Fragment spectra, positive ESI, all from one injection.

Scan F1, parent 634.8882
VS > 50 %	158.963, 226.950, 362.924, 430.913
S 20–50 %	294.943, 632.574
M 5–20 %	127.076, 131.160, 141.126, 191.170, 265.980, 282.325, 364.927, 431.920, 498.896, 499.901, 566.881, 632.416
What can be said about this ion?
Likely inorganic or metal-containing ion. This scan alone may not settle the call. tR 661 s.

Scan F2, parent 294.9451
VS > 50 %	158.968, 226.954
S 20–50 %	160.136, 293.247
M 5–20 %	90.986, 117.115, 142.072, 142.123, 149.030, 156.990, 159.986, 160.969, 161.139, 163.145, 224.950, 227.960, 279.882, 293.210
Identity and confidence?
Likely inorganic or metal-containing ion. tR 751 s.

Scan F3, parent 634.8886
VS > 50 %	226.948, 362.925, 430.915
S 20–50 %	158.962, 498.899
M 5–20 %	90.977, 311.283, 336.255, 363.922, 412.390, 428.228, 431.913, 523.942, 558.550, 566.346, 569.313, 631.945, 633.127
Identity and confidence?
Likely inorganic or metal-containing ion. tR 687 s.

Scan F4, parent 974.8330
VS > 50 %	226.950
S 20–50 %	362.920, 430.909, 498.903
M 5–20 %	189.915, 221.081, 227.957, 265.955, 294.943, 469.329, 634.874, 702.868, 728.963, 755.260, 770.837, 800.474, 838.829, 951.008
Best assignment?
Tentative composition C58H113NNaO8+. Another ion of the same compound would help confirm this. Some main peaks are unassigned, so the spectrum may be mixed. tR 686 s.

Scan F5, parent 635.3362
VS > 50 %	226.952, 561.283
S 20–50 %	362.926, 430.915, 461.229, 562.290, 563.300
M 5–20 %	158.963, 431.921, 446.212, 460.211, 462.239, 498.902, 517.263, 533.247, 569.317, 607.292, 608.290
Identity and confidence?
Tentative composition C30H47N6O9+. The call may need more than this one scan. tR 617 s.

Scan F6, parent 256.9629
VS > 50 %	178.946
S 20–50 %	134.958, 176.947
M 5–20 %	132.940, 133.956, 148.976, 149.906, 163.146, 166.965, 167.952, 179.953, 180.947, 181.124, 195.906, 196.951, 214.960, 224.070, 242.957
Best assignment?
Likely inorganic or metal-containing ion. This scan alone may not settle the call. tR 68 s.

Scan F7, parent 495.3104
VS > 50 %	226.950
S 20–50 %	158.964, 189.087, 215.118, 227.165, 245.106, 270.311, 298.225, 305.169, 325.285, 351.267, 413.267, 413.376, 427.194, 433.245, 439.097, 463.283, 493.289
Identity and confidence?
Tentative composition C29H44NaO5+. Another ion of the same compound would help confirm this. tR 602 s.

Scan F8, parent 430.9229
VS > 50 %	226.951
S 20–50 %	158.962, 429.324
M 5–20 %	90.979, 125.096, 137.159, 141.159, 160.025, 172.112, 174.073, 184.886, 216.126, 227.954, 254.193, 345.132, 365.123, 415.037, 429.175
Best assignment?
Likely inorganic or metal-containing ion. This scan alone may not settle the call. tR 668 s.

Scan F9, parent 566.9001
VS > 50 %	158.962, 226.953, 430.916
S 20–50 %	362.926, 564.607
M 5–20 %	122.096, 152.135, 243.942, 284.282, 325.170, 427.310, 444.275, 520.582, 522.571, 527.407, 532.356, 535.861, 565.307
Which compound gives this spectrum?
Likely inorganic or metal-containing ion. This scan alone may not settle the call. tR 670 s.

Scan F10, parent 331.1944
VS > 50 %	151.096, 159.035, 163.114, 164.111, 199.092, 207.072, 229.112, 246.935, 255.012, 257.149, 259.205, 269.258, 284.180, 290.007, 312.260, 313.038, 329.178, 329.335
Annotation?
Tentative composition C20H27O4+. This scan alone may not settle the call. tR 262 s.

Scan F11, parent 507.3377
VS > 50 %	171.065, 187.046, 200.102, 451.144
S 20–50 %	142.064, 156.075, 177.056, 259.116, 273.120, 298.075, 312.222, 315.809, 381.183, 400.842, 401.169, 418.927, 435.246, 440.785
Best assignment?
Tentative composition C29H47O7+. This scan alone may not settle the call. tR 376 s.

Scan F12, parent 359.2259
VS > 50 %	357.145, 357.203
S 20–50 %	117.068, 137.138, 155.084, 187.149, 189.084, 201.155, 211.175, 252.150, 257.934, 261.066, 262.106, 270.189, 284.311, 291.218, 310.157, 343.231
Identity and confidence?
Tentative composition C22H31O4+. This scan alone may not settle the call. tR 304 s.

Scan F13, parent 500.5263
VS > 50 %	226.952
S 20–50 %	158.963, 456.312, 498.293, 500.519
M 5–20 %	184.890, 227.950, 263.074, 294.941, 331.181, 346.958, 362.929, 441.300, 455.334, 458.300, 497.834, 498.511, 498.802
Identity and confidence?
Likely inorganic or metal-containing ion. This scan alone may not settle the call. tR 656 s.

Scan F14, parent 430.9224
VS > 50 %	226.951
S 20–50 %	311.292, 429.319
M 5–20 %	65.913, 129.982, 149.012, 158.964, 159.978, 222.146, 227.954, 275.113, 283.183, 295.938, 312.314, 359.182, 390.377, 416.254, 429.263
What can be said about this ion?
Likely inorganic or metal-containing ion. This scan alone may not settle the call. tR 638 s.

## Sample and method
Sample origin: Cyanobacteria
Mass spectrometer: maXis
Study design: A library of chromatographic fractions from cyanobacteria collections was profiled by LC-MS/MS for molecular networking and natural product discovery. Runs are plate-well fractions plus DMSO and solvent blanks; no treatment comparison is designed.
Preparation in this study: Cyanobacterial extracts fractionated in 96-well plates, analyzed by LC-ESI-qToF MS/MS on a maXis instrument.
Method: LC-ESI-qToF MS/MS, maXis
Data set: Cyanobacteria
